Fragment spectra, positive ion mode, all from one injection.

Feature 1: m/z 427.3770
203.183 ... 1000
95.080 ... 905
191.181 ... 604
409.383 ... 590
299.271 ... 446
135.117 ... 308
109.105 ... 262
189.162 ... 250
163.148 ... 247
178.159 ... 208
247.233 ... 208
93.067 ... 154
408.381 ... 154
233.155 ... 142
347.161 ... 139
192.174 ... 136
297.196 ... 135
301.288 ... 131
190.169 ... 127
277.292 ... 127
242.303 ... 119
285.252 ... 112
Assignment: No confident formula. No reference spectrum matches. Retention 448 s.

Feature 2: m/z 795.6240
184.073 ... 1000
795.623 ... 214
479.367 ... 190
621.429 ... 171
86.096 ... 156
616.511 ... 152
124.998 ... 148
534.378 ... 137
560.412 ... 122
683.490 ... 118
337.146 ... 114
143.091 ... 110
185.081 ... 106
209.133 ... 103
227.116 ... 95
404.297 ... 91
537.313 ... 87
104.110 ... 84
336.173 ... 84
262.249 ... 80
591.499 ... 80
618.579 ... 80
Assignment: Tentatively the lipid PC 34:0;O (C42H84NO9P, [M+NH4]+). Retention 441 s.
Peak formulas, by exact mass: m/z 86.096 C5H12N+; m/z 124.998 C4HN2O3+; m/z 184.073 C9H12O4+•; m/z 185.081 C9H13O4+; m/z 209.133 C16H17+; m/z 227.116 C7H20N2O4P+; m/z 336.173 C18H27NO3P+; m/z 404.297 C28H38NO+; m/z 795.623 precursor

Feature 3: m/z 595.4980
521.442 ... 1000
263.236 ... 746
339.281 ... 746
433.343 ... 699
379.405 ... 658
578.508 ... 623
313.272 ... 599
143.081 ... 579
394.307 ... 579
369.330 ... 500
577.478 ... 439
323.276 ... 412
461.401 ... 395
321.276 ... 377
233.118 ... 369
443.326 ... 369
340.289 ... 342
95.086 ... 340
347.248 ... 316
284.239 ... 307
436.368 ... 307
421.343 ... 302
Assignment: No confident formula. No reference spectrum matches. Retention 444 s.

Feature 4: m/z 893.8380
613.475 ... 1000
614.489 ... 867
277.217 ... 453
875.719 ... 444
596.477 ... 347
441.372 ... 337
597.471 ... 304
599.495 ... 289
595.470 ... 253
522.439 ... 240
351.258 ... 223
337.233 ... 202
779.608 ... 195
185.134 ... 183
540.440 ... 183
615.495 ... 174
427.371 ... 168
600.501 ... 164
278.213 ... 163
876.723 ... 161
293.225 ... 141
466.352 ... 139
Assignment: Best ion formula, uncertain: C56H110NO6+. What was isolated is the M+1 isotope of that ion. Retention 442 s.

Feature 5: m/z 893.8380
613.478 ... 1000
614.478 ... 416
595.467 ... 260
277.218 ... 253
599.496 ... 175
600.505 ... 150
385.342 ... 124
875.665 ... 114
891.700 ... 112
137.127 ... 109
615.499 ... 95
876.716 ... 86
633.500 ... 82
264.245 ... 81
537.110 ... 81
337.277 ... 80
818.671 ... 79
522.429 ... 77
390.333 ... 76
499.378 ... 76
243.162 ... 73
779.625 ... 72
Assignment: Best ion formula, uncertain: C56H110NO6+. What was isolated is the M+1 isotope of that ion. Retention 441 s.

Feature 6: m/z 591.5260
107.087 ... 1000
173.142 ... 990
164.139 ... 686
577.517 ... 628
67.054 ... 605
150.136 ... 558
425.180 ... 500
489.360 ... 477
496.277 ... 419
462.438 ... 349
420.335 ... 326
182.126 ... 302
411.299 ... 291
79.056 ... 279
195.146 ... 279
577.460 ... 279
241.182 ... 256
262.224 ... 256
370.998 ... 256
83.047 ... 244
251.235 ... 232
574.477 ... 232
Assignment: No confident formula. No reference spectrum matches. Retention 444 s.

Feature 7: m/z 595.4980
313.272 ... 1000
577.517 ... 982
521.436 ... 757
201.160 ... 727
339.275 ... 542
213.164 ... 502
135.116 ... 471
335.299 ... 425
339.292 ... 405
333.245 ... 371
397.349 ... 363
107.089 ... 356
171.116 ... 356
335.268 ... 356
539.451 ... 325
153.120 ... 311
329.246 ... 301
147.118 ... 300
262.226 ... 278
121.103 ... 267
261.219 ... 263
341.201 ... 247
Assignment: No confident formula. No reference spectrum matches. Retention 445 s.

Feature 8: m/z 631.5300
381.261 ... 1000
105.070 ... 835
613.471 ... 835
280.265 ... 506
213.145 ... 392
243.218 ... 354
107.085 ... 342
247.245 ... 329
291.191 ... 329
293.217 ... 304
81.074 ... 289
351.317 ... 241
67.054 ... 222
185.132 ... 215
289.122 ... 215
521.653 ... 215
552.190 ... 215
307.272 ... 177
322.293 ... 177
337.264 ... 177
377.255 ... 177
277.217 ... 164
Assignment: Best ion formula, uncertain: C40H71O5+. A better scan would help confirm this. Retention 444 s.

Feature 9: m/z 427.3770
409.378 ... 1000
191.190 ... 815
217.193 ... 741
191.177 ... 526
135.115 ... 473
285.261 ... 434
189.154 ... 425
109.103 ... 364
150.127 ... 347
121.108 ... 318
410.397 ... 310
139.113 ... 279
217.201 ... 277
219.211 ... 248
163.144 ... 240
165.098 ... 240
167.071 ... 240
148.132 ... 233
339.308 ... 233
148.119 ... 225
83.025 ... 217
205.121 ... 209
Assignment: No confident formula. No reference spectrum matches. Retention 447 s.

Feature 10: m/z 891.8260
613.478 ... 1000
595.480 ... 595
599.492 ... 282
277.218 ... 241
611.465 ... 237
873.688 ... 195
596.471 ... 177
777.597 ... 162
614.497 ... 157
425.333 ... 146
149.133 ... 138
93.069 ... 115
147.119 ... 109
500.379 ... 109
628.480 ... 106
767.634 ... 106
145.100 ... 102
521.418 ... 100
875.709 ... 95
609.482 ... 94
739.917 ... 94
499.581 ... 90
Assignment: No confident formula. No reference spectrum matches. Retention 449 s.

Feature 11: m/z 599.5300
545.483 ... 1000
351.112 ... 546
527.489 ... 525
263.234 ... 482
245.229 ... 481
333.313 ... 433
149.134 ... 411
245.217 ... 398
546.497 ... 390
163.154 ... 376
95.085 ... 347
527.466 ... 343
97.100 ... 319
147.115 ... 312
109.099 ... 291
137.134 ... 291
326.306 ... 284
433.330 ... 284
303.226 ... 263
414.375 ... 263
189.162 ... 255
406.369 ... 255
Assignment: No confident formula. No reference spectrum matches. Retention 449 s.

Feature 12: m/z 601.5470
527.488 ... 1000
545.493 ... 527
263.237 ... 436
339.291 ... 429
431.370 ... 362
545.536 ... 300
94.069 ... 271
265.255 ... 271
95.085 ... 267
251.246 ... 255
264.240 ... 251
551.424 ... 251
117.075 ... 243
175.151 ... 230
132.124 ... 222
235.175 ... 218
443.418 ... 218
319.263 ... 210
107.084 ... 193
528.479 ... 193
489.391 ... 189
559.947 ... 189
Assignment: No confident formula. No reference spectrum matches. Retention 449 s.

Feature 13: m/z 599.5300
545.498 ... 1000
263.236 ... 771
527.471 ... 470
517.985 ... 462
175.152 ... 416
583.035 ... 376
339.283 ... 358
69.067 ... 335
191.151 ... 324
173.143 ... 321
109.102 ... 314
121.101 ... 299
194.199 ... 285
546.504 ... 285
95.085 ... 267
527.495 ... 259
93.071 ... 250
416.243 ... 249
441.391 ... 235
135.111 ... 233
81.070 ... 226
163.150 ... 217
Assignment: Losses from the precursor: 3 H2O to 545.498. No confident formula. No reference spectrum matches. Retention 448 s.

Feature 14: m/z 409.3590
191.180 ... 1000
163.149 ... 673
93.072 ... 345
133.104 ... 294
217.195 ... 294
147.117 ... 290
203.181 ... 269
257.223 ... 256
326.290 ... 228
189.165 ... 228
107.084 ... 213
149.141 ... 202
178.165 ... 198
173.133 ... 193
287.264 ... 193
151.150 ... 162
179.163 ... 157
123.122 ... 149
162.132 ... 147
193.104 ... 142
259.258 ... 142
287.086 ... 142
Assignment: No confident formula. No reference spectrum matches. Retention 447 s.

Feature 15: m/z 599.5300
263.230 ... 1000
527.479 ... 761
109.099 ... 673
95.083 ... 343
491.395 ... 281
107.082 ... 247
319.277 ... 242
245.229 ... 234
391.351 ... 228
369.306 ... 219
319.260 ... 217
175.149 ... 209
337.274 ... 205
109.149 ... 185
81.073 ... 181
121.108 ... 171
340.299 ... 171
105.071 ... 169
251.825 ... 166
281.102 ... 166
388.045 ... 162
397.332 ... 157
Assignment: No confident formula. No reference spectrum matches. Retention 448 s.

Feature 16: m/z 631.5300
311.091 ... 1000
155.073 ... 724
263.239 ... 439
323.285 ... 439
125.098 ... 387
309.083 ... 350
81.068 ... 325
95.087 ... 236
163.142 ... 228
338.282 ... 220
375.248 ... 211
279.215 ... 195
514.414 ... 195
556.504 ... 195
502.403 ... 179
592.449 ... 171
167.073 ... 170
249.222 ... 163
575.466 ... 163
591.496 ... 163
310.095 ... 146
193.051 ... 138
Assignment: Best ion formula, uncertain: C40H71O5+. A better scan would help confirm this. Retention 445 s.

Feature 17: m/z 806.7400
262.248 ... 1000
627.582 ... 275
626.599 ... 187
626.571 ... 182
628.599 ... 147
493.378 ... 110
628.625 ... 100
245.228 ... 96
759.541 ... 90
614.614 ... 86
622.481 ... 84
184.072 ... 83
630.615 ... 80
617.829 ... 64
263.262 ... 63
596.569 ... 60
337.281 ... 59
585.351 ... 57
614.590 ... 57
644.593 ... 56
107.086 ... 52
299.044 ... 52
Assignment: No confident formula. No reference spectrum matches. Retention 440 s.

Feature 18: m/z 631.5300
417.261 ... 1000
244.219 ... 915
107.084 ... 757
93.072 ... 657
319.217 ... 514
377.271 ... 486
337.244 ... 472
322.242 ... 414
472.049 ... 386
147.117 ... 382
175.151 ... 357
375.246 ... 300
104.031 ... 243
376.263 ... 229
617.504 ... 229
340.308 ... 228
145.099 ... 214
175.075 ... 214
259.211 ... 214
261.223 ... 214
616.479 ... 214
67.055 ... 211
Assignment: Best ion formula, uncertain: C40H71O5+. Retention 444 s.

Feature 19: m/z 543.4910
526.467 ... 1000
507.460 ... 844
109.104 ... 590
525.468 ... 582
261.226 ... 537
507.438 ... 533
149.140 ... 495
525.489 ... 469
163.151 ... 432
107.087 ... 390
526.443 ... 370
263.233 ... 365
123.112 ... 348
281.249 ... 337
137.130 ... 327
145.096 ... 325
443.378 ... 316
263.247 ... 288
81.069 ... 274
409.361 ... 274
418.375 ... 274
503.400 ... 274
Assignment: No confident formula. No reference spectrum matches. Retention 443 s.

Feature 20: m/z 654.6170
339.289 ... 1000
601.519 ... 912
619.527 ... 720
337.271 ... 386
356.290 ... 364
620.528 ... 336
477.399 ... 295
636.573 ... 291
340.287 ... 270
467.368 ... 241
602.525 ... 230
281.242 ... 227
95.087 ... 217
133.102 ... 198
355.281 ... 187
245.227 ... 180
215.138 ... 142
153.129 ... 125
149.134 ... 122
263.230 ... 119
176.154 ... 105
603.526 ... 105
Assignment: No confident formula. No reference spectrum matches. Retention 442 s.

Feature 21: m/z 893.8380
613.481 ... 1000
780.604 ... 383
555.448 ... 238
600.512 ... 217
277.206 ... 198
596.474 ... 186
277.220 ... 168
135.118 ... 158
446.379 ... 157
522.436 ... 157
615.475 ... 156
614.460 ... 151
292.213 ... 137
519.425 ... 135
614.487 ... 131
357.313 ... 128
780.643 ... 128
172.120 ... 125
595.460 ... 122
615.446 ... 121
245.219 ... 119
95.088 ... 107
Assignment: Best ion formula, uncertain: C56H110NO6+. What was isolated is the M+1 isotope of that ion. Retention 442 s.

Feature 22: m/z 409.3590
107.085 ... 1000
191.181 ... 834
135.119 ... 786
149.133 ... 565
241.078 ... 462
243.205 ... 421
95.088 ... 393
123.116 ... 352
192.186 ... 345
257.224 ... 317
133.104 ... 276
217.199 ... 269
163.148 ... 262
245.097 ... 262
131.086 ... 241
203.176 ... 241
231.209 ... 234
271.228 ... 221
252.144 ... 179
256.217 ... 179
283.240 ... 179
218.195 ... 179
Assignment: No confident formula. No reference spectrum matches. Retention 447 s.

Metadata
Organism listed for the study: Lecanicillium psalliotae
Instrument: Xevo TQ MS
Strain: H35
Study: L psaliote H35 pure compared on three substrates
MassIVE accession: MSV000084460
